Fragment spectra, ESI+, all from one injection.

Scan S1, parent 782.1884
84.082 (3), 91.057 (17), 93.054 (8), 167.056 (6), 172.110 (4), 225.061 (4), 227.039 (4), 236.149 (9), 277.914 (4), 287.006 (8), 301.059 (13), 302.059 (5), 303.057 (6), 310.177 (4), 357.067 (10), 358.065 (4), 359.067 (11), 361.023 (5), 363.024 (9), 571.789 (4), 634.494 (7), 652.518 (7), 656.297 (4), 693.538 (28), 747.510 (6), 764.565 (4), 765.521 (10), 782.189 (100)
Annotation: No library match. Formula: undetermined. Low-mass fragments fit 167.056 C6H7N4O2+, 93.054 C3H9O3+. Retention 12.7 min.

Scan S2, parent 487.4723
79.054 (9, C6H7+), 81.070 (85, C6H9+), 83.086 (67, C6H11+), 85.065 (5, C5H9O+), 85.101 (9, C6H13+), 93.070 (10, C7H9+), 95.085 (100, C7H11+), 97.101 (87, C7H13+), 109.101 (72, C8H13+), 111.117 (39, C8H15+), 121.101 (14), 123.117 (37, C9H15+), 125.132 (11, C9H17+), 135.117 (13, C10H15+), 137.001 (5), 137.132 (18, C10H17+), 149.132 (7, C11H17+), 149.164 (4), 151.148 (9, C11H19+), 415.430 (46, C30H55+ (loss of H8O4)), 433.440 (92, C30H57O+ (loss of 3 H2O))
Annotation: [M+H]+ of C30H62O4; a weak lead is triacontane-1,3,27,29-tetrol, CC(O)CC(O)CCCCCCCCCCCCCCCCCCCCCCCC(O)CCO or something close to it. Likely class: Fatty Acyls. Confidence 0.51. Retention 12.8 min.
Structure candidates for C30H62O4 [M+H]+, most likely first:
  triacontane-1,3,27,29-tetrol, CC(O)CC(O)CCCCCCCCCCCCCCCCCCCCCCCC(O)CCO (0.26)
  other (0.74)

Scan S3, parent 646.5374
81.070 (4, C6H9+), 83.086 (3, C6H11+), 84.044 (5, C4H6NO+), 95.086 (4, C7H11+), 97.101 (5, C7H13+), 100.039 (10, C4H6NO2+), 109.101 (5, C8H13+), 111.044 (2, C6H7O2+), 111.117 (3, C8H15+), 123.044 (3, C7H7O2+), 123.117 (3, C9H15+), 159.116 (2, C12H15+), 236.149 (3, C10H22NO5+), 278.248 (3, C18H32NO+), 279.232 (3, C18H31O2+), 289.217 (2, C19H29O2+), 306.242 (4, C19H32NO2+), 307.227 (5, C19H31O3+), 320.259 (3), 324.254 (2, C19H34NO3+), 338.269 (4, C20H36NO3+), 339.252 (24, C20H35O4+), 342.263 (6, C19H36NO4+), 356.283 (2), 610.508 (6), 614.462 (21), 628.517 (9), 646.538 (100, precursor)
Annotation: Likely formula C38H73NO5 ([M+Na]+, ion C38H73NNaO5+). Another ion of the same compound would help confirm this. Confidence 0.72. Retention 13.1 min.

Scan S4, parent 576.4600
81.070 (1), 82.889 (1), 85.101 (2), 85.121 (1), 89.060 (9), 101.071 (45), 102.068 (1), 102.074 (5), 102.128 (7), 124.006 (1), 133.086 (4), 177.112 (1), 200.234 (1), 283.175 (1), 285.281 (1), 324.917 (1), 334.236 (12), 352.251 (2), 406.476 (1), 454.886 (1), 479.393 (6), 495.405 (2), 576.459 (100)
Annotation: Composition C33H63NNaO5+; not identified further. Another ion of the same compound would help confirm this. Retention 13.1 min.

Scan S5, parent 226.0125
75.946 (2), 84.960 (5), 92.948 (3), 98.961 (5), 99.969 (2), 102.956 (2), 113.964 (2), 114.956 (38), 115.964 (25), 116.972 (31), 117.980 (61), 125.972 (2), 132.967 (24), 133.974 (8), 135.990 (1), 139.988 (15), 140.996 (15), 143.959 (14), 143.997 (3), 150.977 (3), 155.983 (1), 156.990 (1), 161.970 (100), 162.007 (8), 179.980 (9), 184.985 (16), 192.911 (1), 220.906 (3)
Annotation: Reads as inorganic or metal-containing ion. Confidence 0.80. Retention 13.1 min.

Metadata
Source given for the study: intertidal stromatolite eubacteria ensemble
MS platform: Q Exactive
Method: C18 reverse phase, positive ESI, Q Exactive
Setting: stromatolite barrage pool
Material: pool water (dissolved organic matter)
Extract: methanol (100%)
Site: S10
Project: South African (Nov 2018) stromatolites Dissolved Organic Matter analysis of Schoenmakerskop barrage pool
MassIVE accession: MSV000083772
